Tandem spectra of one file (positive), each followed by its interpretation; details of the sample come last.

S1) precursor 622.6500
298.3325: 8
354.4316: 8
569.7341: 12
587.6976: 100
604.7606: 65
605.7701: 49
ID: Likely inorganic or metal-containing ion. (p = 0.65). Elutes at 4013 s.

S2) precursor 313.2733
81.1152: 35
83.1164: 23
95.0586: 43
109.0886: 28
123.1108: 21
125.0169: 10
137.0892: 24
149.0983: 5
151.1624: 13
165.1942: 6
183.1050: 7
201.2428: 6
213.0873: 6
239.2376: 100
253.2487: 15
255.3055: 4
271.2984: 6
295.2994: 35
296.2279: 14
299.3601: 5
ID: Composition C19H37O3+; not identified further. Much of the strong signal is not assigned to this ion. Elutes at 3940 s.

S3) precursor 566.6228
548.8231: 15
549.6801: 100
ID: Best ion formula, uncertain: C38H80NO+. A better scan would help confirm this. Much of the strong signal is not assigned to this ion. Elutes at 4054 s.

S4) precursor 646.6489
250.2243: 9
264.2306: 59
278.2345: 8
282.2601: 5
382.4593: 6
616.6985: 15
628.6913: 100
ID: Composition C43H84NO2+; not identified further. A better scan would help confirm this. Much of the strong signal is not assigned to this ion. Elutes at 4005 s.

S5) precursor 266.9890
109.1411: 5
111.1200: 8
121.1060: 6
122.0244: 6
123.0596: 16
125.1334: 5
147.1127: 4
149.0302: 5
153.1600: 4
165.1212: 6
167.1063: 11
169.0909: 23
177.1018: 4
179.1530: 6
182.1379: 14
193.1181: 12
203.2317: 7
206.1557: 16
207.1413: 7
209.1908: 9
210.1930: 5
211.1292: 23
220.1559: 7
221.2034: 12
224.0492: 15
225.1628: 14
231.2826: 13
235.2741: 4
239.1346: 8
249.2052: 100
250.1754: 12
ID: Likely inorganic or metal-containing ion. A better scan would help confirm this. (p = 0.78). Elutes at 3948 s.

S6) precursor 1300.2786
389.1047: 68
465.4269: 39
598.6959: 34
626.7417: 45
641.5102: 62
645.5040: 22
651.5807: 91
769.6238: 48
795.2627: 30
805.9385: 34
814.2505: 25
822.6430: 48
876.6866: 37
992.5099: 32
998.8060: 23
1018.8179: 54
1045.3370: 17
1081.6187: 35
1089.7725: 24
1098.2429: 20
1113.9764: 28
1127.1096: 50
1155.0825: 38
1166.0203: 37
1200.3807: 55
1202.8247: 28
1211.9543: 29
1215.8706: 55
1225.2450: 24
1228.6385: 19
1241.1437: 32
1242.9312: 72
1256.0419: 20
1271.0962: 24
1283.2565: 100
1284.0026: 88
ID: Best ion formula, uncertain: C84H167N2O6+. This ion alone may not settle the call. Much of the strong signal is not assigned to this ion. Elutes at 3962 s.

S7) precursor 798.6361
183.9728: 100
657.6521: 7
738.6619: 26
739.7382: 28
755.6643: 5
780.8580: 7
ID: Best ion formula, uncertain: C46H89NO7P+. Much of the strong signal is not assigned to this ion. Elutes at 3991 s.

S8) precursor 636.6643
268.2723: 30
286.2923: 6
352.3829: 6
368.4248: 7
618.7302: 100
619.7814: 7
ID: Composition C42H86NO2+; not identified further. A better scan would help confirm this. Much of the strong signal is not assigned to this ion. Elutes at 4038 s.

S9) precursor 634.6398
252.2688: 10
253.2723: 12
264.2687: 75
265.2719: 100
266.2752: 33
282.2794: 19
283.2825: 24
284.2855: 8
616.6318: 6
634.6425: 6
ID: Best ion formula, uncertain: C42H82NO2+. The selected precursor is its M+2 isotope peak. Elutes at 3952 s.

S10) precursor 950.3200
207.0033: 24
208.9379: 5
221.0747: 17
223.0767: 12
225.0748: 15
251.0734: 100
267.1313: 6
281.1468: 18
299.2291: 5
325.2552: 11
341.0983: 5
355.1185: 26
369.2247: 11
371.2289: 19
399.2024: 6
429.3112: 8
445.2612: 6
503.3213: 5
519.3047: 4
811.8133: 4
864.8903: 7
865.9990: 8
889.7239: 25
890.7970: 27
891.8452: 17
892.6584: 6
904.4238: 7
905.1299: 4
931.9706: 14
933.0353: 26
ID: Likely siloxane background ion. A better scan would help confirm this. (p = 0.93). Elutes at 3993 s.

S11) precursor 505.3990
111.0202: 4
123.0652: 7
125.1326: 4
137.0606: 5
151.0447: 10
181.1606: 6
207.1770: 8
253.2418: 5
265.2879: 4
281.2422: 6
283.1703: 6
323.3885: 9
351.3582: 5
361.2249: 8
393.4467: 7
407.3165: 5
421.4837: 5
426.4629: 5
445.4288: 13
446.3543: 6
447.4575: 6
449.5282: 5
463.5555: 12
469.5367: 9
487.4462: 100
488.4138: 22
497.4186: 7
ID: Best ion formula, uncertain: C30H53N2O4+. A better scan would help confirm this. Elutes at 4033 s.

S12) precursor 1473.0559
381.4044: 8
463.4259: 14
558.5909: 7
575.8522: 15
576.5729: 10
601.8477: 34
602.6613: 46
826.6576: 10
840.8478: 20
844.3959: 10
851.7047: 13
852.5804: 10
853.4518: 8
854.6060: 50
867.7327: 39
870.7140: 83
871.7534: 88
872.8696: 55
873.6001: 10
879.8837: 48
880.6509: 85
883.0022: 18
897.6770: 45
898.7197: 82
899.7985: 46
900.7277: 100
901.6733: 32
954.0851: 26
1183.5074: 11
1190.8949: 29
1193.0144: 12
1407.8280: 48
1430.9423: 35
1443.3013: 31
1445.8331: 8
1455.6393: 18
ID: Best ion formula, uncertain: C81H152NO17P2+. A better scan would help confirm this. Much of the strong signal is not assigned to this ion. Elutes at 4028 s.

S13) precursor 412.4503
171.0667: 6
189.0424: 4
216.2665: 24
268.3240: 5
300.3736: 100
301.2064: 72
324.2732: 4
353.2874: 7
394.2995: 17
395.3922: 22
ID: Composition C27H58NO+; not identified further. A better scan would help confirm this. Elutes at 4039 s.

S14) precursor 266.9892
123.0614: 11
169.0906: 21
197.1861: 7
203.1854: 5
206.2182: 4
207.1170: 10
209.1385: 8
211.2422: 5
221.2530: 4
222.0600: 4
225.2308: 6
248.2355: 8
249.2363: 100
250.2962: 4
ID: Likely inorganic or metal-containing ion. A better scan would help confirm this. (p = 0.78). Elutes at 4016 s.

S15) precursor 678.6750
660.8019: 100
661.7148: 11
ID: Best ion formula, uncertain: C44H88NO3+. A better scan would help confirm this. Much of the strong signal is not assigned to this ion. Elutes at 4045 s.

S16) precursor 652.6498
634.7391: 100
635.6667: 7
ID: Best ion formula, uncertain: C42H84NO3+. The selected precursor is its M+2 isotope peak. Elutes at 3956 s.

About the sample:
Sample origin: Homo sapiens
Instrument: LTQ Orbitrap Velos
Sample: method: lipidomics LC-MS/MS, positive mode, HSS T3, LTQ Orbitrap Velos; treatment: icMERS-CoV infection; time: 36 h; material: primary lung fibroblasts
Dataset: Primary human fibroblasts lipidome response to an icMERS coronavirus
